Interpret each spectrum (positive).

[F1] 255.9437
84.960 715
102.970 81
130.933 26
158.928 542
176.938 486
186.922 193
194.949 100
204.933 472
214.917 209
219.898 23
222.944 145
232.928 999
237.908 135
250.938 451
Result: Reads as inorganic or metal-containing ion. Retention 13 s.

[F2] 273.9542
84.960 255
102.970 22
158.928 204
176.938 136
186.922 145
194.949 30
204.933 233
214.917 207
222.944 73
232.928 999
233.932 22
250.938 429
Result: Reads as inorganic or metal-containing ion. Retention 13 s.

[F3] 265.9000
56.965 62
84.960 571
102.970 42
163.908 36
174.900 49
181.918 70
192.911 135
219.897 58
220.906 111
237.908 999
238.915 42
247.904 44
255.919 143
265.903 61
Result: Reads as inorganic or metal-containing ion. Retention 13 s.

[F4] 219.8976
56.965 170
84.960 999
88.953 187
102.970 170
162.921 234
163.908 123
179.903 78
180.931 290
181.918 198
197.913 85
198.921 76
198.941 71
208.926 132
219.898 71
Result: Reads as inorganic or metal-containing ion. Retention 13 s.

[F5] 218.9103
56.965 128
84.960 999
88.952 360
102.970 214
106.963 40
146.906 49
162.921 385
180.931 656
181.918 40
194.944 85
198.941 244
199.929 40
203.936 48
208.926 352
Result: Reads as inorganic or metal-containing ion. Retention 14 s.

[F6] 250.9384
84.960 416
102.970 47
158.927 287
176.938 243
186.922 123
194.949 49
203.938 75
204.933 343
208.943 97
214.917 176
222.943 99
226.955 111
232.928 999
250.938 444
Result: Reads as inorganic or metal-containing ion. Retention 15 s.

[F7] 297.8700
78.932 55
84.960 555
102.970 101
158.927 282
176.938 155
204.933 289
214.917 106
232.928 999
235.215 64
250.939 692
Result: Reads as inorganic or metal-containing ion. Retention 15 s.

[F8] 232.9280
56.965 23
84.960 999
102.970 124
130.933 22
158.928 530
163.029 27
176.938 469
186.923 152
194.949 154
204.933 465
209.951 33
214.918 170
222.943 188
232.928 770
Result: Reads as inorganic or metal-containing ion. Retention 16 s.

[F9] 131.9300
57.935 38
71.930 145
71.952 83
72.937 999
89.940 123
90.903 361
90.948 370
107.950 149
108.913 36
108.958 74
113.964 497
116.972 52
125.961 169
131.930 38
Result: Reads as inorganic or metal-containing ion. Retention 18 s.

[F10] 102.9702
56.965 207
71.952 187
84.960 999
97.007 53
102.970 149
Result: Reads as inorganic or metal-containing ion. Retention 19 s.

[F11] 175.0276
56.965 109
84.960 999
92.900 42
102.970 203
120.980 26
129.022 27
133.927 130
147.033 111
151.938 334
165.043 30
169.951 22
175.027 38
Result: Reads as inorganic or metal-containing ion. Retention 20 s.

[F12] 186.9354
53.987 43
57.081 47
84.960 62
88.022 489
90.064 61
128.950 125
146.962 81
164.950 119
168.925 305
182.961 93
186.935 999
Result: Reads as inorganic or metal-containing ion. Retention 22 s.

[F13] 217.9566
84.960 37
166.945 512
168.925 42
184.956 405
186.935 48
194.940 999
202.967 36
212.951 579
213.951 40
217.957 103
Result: Reads as inorganic or metal-containing ion. Retention 22 s.

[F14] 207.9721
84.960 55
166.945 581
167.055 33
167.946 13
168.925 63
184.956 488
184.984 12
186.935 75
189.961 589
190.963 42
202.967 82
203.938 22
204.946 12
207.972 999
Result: Reads as inorganic or metal-containing ion. Retention 23 s.

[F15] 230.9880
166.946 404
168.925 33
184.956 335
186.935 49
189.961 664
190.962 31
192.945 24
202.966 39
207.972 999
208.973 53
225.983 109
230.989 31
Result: Reads as inorganic or metal-containing ion. Retention 23 s.

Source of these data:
Source given for the study: Mus musculus
MS platform: Q Exactive
Preparation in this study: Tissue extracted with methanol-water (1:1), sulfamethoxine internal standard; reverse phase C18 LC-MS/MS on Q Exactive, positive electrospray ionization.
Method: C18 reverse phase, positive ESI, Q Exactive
Study: ABX 3D Mouse Plates 17-21
MassIVE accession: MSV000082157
